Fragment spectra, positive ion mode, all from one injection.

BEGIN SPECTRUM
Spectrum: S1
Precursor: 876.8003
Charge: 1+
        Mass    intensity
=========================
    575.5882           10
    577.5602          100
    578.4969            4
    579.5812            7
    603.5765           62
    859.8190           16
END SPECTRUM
Best ion formula, uncertain: C55H106NO6+. This scan alone may not settle the call. Eluted at 74.2 min.

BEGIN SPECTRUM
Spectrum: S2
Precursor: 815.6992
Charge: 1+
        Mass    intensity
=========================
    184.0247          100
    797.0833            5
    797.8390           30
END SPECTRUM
Best ion formula, uncertain: C47H96N2O6P+. Eluted at 74.2 min.

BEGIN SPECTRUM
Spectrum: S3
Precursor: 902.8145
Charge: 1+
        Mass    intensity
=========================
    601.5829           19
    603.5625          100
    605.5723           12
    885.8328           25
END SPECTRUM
Best ion formula, uncertain: C57H108NO6+. This scan alone may not settle the call. Eluted at 74.2 min.

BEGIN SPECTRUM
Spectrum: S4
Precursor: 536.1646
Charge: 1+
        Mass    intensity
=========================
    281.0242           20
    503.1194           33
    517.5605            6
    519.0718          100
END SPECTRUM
Likely siloxane background ion. This scan alone may not settle the call. Eluted at 74.3 min.

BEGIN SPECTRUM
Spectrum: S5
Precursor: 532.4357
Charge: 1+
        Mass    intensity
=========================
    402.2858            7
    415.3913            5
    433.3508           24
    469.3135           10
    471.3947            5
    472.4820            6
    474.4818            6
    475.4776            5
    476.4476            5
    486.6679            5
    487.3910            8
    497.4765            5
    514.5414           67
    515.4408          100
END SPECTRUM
Best ion formula, uncertain: C33H58NO4+. Much of the strong signal is not assigned to this ion. Eluted at 74.4 min.

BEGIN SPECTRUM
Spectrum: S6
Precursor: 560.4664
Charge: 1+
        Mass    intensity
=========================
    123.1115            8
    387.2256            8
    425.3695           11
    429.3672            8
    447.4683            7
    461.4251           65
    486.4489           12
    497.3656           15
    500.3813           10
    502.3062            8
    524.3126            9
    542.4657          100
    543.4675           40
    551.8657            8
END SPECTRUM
Best ion formula, uncertain: C35H62NO4+. Eluted at 74.5 min.

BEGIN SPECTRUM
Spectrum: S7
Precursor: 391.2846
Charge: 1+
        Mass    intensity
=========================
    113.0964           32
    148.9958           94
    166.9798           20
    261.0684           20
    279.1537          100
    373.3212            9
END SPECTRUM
Best ion formula, uncertain: C24H39O4+. This scan alone may not settle the call. Much of the strong signal is not assigned to this ion. Eluted at 74.8 min.

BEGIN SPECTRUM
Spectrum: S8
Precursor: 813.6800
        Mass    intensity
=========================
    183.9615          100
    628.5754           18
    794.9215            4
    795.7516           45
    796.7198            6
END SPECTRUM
Best ion formula, uncertain: C47H94N2O6P+. This scan alone may not settle the call. Much of the strong signal is not assigned to this ion. Eluted at 74.9 min.

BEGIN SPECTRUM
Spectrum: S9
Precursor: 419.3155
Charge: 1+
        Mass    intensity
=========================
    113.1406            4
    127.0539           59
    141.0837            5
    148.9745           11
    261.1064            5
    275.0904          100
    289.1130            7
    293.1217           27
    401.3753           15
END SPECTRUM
Composition C26H43O4+; not identified further. This scan alone may not settle the call. Much of the strong signal is not assigned to this ion. Eluted at 74.9 min.

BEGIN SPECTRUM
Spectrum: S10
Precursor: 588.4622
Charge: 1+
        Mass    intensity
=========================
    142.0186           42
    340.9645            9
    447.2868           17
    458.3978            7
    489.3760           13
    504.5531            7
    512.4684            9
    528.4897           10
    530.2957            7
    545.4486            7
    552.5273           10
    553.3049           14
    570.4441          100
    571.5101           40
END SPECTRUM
Best ion formula, uncertain: C36H62NO5+. Eluted at 74.9 min.

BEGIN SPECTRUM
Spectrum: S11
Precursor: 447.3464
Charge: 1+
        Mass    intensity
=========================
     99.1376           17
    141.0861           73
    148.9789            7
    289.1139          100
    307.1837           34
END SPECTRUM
Best ion formula, uncertain: C28H47O4+. Much of the strong signal is not assigned to this ion. Eluted at 75.0 min.

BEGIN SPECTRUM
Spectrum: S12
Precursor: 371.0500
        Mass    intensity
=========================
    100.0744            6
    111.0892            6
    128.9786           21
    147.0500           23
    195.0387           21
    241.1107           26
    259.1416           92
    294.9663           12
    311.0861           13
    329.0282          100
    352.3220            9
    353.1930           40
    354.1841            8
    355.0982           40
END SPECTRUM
Best ion formula, uncertain: C17H16BrN4O+. Much of the strong signal is not assigned to this ion. Eluted at 75.2 min.

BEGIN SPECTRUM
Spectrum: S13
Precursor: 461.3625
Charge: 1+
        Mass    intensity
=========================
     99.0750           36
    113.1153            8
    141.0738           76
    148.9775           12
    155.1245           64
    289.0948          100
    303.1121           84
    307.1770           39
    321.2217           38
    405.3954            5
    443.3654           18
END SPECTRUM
Composition C29H49O4+; not identified further. This scan alone may not settle the call. Much of the strong signal is not assigned to this ion. Eluted at 75.3 min.

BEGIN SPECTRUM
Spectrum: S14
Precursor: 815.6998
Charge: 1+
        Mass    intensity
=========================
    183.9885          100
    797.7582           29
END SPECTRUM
Best ion formula, uncertain: C47H96N2O6P+. Eluted at 75.3 min.

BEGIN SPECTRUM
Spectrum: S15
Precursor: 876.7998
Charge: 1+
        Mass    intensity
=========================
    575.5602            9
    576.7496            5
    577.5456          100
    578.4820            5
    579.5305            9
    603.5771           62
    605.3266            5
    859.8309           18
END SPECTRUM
Composition C55H106NO6+; not identified further. This scan alone may not settle the call. Eluted at 75.3 min.

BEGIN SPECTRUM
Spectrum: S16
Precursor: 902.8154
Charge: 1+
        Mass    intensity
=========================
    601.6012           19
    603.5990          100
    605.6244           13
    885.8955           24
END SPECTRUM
Best ion formula, uncertain: C57H108NO6+. This scan alone may not settle the call. Eluted at 75.4 min.

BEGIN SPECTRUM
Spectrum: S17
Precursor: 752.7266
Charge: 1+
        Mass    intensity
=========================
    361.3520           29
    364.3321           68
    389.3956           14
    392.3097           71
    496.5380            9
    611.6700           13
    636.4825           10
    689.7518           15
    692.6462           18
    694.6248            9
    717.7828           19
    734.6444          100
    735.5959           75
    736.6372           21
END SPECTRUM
Best ion formula, uncertain: C51H94NO2+. Eluted at 75.4 min.

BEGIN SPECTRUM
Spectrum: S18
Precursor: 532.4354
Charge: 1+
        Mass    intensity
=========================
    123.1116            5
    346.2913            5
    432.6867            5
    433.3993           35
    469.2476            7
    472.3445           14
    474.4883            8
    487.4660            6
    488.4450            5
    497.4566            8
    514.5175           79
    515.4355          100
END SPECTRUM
Best ion formula, uncertain: C33H58NO4+. Eluted at 75.4 min.

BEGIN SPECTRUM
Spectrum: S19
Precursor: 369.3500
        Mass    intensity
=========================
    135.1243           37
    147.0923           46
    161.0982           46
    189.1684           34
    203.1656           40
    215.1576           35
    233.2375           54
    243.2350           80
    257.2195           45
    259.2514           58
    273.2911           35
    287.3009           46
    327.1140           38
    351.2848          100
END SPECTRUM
Best ion formula, uncertain: C27H45+. This scan alone may not settle the call. Much of the strong signal is not assigned to this ion. Eluted at 75.5 min.

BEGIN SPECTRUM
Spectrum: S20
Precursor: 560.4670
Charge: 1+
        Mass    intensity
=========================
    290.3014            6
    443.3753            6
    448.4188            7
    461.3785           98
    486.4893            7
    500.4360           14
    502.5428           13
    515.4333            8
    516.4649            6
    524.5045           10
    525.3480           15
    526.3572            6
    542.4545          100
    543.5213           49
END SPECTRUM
Best ion formula, uncertain: C35H62NO4+. Eluted at 75.6 min.

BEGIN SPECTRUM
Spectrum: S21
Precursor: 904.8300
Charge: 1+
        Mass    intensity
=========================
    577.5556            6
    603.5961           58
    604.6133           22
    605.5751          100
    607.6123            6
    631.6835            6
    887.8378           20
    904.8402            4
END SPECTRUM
Composition C57H110NO6+; not identified further. This scan alone may not settle the call. Eluted at 75.6 min.
Peak assignments: 577.5556 C38H73O3+; 904.8402 C57H110NO6+ precursor

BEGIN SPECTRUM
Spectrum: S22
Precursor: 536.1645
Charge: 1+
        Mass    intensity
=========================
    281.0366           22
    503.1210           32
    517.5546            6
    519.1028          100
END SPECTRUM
Likely siloxane background ion. This scan alone may not settle the call. Eluted at 75.6 min.

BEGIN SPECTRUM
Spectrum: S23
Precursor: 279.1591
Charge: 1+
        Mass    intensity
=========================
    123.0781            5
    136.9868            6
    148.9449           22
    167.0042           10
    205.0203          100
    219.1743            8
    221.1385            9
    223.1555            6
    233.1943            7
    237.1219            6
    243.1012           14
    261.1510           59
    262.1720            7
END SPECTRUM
Composition C16H23O4+; not identified further. This scan alone may not settle the call. Much of the strong signal is not assigned to this ion. Eluted at 75.6 min.

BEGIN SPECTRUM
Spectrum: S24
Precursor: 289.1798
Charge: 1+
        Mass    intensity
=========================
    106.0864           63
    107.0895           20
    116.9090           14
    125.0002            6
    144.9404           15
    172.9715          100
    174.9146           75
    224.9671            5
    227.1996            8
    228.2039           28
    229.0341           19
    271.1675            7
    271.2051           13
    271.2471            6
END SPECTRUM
Best ion formula, uncertain: C18H25O3+. This spectrum alone may not be enough to confirm it. Much of the strong signal is not assigned to this ion. Eluted at 75.6 min.

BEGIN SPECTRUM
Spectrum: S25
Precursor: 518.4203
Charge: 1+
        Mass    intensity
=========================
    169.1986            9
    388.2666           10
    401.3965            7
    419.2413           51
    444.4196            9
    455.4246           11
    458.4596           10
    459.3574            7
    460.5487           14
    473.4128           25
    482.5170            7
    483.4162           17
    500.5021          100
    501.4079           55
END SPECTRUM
Best ion formula, uncertain: C32H56NO4+. This scan alone may not settle the call. Much of the strong signal is not assigned to this ion. Eluted at 75.8 min.

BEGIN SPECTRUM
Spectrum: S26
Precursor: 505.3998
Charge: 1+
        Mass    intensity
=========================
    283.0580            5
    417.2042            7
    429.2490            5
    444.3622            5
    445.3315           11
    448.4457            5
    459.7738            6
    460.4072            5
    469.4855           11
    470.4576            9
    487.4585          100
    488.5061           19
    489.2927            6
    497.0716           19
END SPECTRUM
Best ion formula, uncertain: C30H53N2O4+. This scan alone may not settle the call. Much of the strong signal is not assigned to this ion. Eluted at 75.8 min.

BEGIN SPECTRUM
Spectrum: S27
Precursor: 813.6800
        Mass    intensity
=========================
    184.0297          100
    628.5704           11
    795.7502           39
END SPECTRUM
Best ion formula, uncertain: C47H94N2O6P+. This scan alone may not settle the call. Eluted at 76.0 min.

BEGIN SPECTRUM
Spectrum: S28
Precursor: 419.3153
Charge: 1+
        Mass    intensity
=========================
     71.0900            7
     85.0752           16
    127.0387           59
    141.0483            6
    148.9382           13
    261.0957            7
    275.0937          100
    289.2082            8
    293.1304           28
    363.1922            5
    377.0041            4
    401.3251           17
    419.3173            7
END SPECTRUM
Best ion formula, uncertain: C26H43O4+. Much of the strong signal is not assigned to this ion. Eluted at 76.0 min.

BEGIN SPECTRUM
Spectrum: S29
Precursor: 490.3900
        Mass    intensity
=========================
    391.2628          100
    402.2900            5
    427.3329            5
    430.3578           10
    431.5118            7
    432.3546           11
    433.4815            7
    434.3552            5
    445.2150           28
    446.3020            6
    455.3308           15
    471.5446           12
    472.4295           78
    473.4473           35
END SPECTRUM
Best ion formula, uncertain: C30H52NO4+. This scan alone may not settle the call. Much of the strong signal is not assigned to this ion. Eluted at 76.1 min.

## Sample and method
Sample origin: Mus musculus
Mass spectrometer: LTQ Orbitrap Velos
Time: 7 days
Method: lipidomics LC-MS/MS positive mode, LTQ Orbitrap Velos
Material: lung
Dataset: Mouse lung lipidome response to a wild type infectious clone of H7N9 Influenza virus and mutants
